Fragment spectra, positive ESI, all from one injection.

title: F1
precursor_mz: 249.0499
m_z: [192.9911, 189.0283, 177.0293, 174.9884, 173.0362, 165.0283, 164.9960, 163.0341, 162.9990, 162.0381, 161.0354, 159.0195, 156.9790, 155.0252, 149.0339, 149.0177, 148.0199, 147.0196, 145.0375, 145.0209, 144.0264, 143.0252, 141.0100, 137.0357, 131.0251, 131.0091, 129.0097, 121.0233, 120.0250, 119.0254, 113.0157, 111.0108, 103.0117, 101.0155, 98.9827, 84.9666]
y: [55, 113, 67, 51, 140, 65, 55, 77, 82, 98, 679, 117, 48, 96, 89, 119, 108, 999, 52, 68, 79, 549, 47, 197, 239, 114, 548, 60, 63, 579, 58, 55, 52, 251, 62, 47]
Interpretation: Likely calcium adduct ion: CaC11H14N2Cl+. RT = 0.3 min

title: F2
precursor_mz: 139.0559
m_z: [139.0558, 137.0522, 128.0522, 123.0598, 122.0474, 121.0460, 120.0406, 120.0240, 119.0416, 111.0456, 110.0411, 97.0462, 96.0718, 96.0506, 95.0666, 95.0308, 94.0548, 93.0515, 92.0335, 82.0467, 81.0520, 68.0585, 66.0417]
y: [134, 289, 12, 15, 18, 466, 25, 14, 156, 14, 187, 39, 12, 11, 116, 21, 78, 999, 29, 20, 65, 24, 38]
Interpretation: Precursor loses H2O to 121.0460, CO2 to 95.0666, CH2O2 to 93.0515. RT = 0.4 min

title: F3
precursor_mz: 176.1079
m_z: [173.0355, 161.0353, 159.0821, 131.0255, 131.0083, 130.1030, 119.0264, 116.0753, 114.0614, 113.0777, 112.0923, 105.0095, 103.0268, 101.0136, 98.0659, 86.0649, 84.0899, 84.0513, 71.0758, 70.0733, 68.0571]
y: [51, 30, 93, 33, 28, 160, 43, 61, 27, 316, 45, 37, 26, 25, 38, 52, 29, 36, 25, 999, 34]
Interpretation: Tentative composition C11H14NO+. This ion alone may not settle the call. Much of the strong signal is not assigned to this ion. RT = 0.3 min

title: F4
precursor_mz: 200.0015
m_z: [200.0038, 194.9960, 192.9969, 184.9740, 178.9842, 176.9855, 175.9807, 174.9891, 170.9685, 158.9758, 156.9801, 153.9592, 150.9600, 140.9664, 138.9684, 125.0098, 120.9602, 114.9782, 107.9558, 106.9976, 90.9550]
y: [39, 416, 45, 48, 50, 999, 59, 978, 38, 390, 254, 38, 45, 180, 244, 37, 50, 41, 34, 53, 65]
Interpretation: Likely inorganic or metal-containing ion. RT = 0.1 min

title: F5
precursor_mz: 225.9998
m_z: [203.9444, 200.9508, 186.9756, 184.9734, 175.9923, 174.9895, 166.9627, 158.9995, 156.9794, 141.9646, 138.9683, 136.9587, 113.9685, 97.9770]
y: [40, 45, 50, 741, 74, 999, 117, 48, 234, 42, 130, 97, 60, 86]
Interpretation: Likely inorganic or metal-containing ion. RT = 0.1 min

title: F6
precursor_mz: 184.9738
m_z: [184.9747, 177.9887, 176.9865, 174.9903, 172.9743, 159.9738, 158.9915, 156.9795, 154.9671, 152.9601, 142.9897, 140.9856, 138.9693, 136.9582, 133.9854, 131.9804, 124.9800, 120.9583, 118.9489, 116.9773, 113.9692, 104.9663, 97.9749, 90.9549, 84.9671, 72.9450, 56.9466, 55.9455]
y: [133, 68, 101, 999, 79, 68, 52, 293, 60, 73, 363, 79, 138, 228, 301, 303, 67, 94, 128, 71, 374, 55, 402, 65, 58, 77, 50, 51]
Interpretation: Likely inorganic or metal-containing ion. RT = 0.2 min

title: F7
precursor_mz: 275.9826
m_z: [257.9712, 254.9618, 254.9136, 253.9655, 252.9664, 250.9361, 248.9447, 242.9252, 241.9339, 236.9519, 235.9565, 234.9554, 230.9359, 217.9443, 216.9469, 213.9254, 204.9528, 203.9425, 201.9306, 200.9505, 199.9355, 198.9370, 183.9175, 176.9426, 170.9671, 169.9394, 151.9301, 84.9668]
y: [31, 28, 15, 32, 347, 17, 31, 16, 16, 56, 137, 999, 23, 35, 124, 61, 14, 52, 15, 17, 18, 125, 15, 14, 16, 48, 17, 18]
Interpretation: Likely inorganic or metal-containing ion. RT = 0.2 min

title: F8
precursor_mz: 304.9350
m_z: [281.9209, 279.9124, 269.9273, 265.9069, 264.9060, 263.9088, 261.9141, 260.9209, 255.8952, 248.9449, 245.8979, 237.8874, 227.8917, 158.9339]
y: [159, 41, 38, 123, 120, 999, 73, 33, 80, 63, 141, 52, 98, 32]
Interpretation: Likely inorganic or metal-containing ion. RT = 0.1 min

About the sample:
Organism or sample type: Mus musculus
Mass spectrometer: impact
Study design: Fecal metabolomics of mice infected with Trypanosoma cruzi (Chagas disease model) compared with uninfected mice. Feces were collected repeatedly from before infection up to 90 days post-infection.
Treatment: Trypanosoma cruzi infection (CL+Luc)
Latitude and longitude as deposited: 32.84 N, 117.26 W
Extract: 50% methanol
Health: Chagas disease (infected)
Time: day 0 post-infection
Material: feces
Infection phase: pre
Method: LC-MS C18 positive ESI, maXis Impact
